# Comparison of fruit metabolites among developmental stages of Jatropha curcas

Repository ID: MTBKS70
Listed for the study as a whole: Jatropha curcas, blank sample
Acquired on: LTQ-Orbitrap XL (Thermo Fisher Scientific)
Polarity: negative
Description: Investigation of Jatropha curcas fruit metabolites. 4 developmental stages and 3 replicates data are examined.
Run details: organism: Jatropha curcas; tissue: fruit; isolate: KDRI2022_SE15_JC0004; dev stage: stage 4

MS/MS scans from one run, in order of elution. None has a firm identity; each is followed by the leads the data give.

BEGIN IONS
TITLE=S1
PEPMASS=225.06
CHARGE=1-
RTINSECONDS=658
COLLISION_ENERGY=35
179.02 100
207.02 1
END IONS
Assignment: Best ion formula, uncertain: C7H13O8-.

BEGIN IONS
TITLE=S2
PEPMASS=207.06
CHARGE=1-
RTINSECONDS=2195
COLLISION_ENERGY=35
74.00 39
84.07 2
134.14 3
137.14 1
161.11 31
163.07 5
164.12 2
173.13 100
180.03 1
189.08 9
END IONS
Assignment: Best ion formula, uncertain: C10H11N2OS-. May be an in-source fragment.

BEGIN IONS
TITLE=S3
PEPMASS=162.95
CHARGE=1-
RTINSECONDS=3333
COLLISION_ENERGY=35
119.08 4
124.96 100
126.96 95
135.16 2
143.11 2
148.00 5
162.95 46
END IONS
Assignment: Likely inorganic or metal-containing ion.
